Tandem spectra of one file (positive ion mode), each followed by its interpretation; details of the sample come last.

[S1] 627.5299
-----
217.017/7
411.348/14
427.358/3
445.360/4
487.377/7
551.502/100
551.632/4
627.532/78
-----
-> Formula candidates: C36H71N2O6+ 0.60; C41H71O4+ 0.19. If C36H71N2O6+: assigned ions: 551.502 C35H67O4+, 487.377 C26H51N2O6+, 411.348 C25H47O4+. Retention 9.1 min.

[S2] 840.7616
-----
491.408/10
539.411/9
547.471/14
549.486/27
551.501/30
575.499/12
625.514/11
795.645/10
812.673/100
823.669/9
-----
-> Ion formula probably C51H102NO7+. Retention 9.3 min.

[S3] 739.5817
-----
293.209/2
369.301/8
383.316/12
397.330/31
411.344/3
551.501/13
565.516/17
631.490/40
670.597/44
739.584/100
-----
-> Ion formula C45H80NaO6+; adduct and structure open. Class: Glycerolipids. Another ion of the same compound would help confirm this. Retention 9.0 min.
Peak assignments: 293.209: C16H30NaO3+ | 369.301: C22H41O4+ | 383.316: C23H43O4+ | 411.344: C23H48NaO4+ | 565.516: C34H70NaO4+ | 631.490: C37H68NaO6+ | 739.584: precursor

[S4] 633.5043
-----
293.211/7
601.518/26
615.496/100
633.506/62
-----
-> Neutral losses: H2O to 615.496. Formula candidates: C39H69O6+ 0.47; C34H69N2O8+ 0.36; C37H70NaO6+ 0.15. Retention 9.3 min.

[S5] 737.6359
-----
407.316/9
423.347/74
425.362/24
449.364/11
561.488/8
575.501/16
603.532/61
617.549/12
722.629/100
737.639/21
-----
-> Formula candidates: C44H85N2O6+ 0.14. Retention 9.0 min.

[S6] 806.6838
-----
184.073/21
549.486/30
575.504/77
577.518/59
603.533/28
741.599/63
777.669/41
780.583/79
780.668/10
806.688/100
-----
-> Ion formula probably C49H92NO7+. Another ion of the same compound would help confirm this. Retention 9.2 min.
Peak assignments: 184.073: C9H12O4+• | 549.486: C35H65O4+ | 575.504: C37H67O4+ | 577.518: C37H69O4+ | 603.533: C39H71O4+ | 780.668: C47H90NO7+ | 806.688: precursor

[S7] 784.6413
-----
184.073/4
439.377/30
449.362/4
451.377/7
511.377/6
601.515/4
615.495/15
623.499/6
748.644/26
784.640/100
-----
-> Ion formula probably C49H86NO6+. Retention 9.1 min.
Peak assignments: 184.073: C9H12O4+• | 439.377: C27H51O4+ | 449.362: C28H49O4+ | 451.377: C28H51O4+ | 511.377: C33H51O4+ | 784.640: precursor

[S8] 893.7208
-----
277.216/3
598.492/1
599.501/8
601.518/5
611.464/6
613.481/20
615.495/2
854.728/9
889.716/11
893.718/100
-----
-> Ion formula probably C55H98NaO7+. Retention 9.0 min.
Peak assignments: 277.216: C18H29O2+ | 893.718: precursor

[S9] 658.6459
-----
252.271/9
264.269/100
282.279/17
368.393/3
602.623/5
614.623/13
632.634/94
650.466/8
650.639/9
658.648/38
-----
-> Ion formula probably C44H84NO2+. Class: Sphingolipids. This scan alone may not settle the call. Retention 8.9 min.
Peak assignments: 264.269: C18H34N+ | 282.279: C18H36NO+ | 602.623: C41H80NO+ | 614.623: C42H80NO+ | 632.634: C42H82NO2+ | 658.648: precursor

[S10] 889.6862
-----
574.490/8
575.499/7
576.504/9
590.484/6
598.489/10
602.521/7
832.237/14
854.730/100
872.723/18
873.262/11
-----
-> Ion formula probably C55H94NaO7+. Another ion of the same compound would help confirm this. Much of the strong signal is not assigned to this ion. Retention 9.0 min.

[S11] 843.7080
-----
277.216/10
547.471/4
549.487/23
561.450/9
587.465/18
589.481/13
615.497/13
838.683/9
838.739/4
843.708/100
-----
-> Ion formula probably C53H95O7+. Another ion of the same compound would help confirm this. Retention 9.1 min.
Peak assignments: 277.216: C18H29O2+ | 547.471: C35H63O4+ | 549.487: C35H65O4+ | 561.450: C35H61O5+ | 587.465: C37H63O5+ | 589.481: C37H65O5+ | 615.497: C39H67O5+ | 843.708: precursor

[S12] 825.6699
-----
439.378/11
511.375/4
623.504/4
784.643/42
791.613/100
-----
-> Ion formula probably C51H89N2O6+. Another ion of the same compound would help confirm this. Retention 9.1 min.

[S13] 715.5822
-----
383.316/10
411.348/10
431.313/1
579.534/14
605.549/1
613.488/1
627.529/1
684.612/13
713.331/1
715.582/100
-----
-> Ion C43H80NaO6+, likely [M+Na]+ of C43H80O6; structure open. Class: Glycerolipids. This scan alone may not settle the call. Retention 9.2 min.
Peak assignments: 383.316: C23H43O4+ | 411.348: C25H47O4+ | 431.313: C25H44NaO4+ | 715.582: precursor

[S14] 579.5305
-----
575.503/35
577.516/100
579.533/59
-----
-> Likely inorganic or metal-containing ion. Retention 9.2 min.

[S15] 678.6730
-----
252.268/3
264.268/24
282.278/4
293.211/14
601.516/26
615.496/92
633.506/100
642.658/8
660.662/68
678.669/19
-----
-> Ion formula probably C44H88NO3+. Much of the strong signal is not assigned to this ion. Retention 9.3 min.

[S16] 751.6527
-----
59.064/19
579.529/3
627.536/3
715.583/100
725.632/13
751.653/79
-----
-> Ion formula C45H87N2O6+; adduct and structure open. Another ion of the same compound would help confirm this. Much of the strong signal is not assigned to this ion. Retention 9.2 min.

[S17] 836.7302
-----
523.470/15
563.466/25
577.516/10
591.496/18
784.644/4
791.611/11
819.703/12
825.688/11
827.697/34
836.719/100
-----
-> Ion formula probably C51H98NO7+. Retention 9.1 min.

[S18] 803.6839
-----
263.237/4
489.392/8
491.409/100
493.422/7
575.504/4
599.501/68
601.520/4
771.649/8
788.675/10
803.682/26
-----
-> Ion formula probably C49H91N2O6+. Another ion of the same compound would help confirm this. Retention 9.3 min.
Peak assignments: 263.237: C18H31O+ | 493.422: C26H57N2O6+ | 575.504: C37H67O4+ | 601.520: C39H69O4+ | 803.682: precursor

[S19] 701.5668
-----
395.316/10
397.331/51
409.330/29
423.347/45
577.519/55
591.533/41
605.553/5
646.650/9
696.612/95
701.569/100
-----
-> Ion formula probably C42H78NaO6+. Another ion of the same compound would help confirm this. Retention 9.0 min.
Peak assignments: 605.553: C39H73O4+ | 701.569: precursor

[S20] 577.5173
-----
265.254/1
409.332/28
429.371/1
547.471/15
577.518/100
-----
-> Ion formula probably C37H69O4+. Retention 8.9 min.
Peak assignments: 265.254: C18H33O+ | 409.332: C25H45O4+ | 547.471: C35H63O4+ | 577.518: precursor

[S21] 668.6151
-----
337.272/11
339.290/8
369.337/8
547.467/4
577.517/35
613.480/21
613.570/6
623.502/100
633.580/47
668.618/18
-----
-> Ion formula probably C41H82NO5+. Much of the strong signal is not assigned to this ion. Retention 8.9 min.

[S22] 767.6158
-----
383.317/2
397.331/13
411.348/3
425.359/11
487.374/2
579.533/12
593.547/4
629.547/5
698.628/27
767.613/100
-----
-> Ion formula probably C47H84NaO6+. This scan alone may not settle the call. Retention 9.3 min.
Peak assignments: 383.317: C23H43O4+ | 411.348: C25H47O4+ | 425.359: C24H50NaO4+ | 487.374: C29H52NaO4+ | 593.547: C36H74NaO4+ | 767.613: precursor

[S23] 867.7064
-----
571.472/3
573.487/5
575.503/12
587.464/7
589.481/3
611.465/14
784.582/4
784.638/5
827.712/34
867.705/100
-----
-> Ion formula probably C55H95O7+. Retention 9.0 min.
Peak assignments: 571.472: C37H63O4+ | 573.487: C37H65O4+ | 575.503: C37H67O4+ | 587.464: C37H63O5+ | 589.481: C37H65O5+ | 611.465: C39H63O5+ | 784.638: C53H84O4+• | 867.705: precursor

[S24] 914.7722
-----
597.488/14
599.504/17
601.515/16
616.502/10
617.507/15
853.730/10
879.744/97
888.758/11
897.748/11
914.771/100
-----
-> Neutral losses: NH3 to 897.748. Retention 9.0 min.

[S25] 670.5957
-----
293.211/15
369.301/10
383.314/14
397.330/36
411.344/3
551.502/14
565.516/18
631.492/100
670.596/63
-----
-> Ion formula C40H80NO6+; adduct and structure open. Retention 9.0 min.

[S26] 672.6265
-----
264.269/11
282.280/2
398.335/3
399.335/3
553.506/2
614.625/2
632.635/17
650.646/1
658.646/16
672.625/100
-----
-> A weak lead: Cer 42:1;O2, C42H83NO3, [M+Na]+. Another ion of the same compound would help confirm this. Retention 8.9 min.
Peak assignments: 264.269: C18H34N+ | 282.280: C18H36NO+ | 672.625: precursor

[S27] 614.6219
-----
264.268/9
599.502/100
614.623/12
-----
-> Ion formula probably C42H80NO+. Another ion of the same compound would help confirm this. Much of the strong signal is not assigned to this ion. Retention 8.9 min.

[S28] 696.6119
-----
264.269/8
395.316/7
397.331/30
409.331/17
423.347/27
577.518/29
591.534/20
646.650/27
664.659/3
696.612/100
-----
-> Ion formula probably C42H82NO6+. Class: Glycerolipids. Retention 9.0 min.
Peak assignments: 264.269: C18H34N+ | 395.316: C24H43O4+ | 397.331: C24H45O4+ | 409.331: C25H45O4+ | 423.347: C26H47O4+ | 577.518: C37H69O4+ | 591.534: C38H71O4+ | 696.612: precursor

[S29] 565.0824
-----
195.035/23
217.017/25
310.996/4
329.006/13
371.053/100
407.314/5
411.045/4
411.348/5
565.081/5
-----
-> Formula candidates: C16H27N2O16P2+ 0.18. Retention 9.0 min.

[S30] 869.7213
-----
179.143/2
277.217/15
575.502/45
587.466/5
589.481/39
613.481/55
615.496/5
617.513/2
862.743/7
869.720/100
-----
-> Ion formula probably C55H97O7+. Retention 9.2 min.
Peak assignments: 277.217: C18H29O2+ | 575.502: C37H67O4+ | 587.466: C37H63O5+ | 589.481: C37H65O5+ | 613.481: C39H65O5+ | 615.496: C39H67O5+ | 869.720: precursor

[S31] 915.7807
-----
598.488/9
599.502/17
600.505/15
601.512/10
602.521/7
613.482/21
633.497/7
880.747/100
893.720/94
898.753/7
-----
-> Ion formula C57H104NO7+; adduct and structure open. The selected precursor is its M+1 isotope peak. Retention 9.0 min.

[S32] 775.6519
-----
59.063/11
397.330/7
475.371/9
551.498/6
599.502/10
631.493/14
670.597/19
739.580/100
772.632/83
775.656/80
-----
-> Ion formula probably C47H87N2O6+. Another ion of the same compound would help confirm this. Retention 9.0 min.

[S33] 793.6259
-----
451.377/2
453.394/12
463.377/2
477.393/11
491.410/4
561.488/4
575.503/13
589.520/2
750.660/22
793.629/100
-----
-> Ion formula probably C49H86NaO6+. Another ion of the same compound would help confirm this. Retention 9.4 min.

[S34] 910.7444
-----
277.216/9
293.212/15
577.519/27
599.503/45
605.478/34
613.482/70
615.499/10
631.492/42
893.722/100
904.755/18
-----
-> Ion formula probably C57H100NO7+. Retention 8.9 min.
Peak assignments: 277.216: C18H29O2+ | 293.212: C18H29O3+ | 577.519: C37H69O4+ | 599.503: C39H67O4+ | 605.478: C37H65O6+ | 613.482: C39H65O5+ | 615.499: C39H67O5+ | 631.492: C39H67O6+ | 893.722: C57H97O7+

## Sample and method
Species: Rattus norvegicus
Preparation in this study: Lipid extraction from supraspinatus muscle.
Study design: Rats received bilateral rotator cuff tears of the supraspinatus muscle. Muscle lipidomes were profiled at 0, 10, 30 and 60 days after surgery to follow changes over time.
Health: rotator cuff tear
Material: supraspinatus muscle
Setting: right shoulder
Time: 60 days after surgery
Project: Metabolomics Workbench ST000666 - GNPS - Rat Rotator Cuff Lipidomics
Tags: Metabolomics Workbench, ST000666, MS analysis
